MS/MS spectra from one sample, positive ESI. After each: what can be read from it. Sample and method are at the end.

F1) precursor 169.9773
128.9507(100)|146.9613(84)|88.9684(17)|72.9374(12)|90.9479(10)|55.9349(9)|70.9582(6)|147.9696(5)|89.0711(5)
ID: Likely inorganic or metal-containing ion. Eluted at 6.0 min.

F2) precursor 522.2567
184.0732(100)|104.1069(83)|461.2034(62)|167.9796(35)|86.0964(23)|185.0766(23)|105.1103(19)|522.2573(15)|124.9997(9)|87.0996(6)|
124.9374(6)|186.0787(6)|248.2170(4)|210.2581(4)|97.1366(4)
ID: Small ions: 104.1069 C5H14NO+, 86.0964 C5H12N+. Formula: undetermined. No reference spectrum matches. Eluted at 6.0 min.

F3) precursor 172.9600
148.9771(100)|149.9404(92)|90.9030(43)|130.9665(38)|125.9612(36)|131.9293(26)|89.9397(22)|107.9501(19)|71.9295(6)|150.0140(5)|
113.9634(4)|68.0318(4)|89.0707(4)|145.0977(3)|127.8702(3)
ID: Likely inorganic or metal-containing ion. Eluted at 6.0 min.

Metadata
Organism: Homo sapiens
Mass spectrometer: Q Exactive
Clinical group: sleep deprivation
Time: Visit1
Sampling clock time: 11:15
Extract: methanol-water (4:1)
Method: C18 positive mode Q Exactive
Material: blood plasma
Study: ONR Primary - Human-Plasma
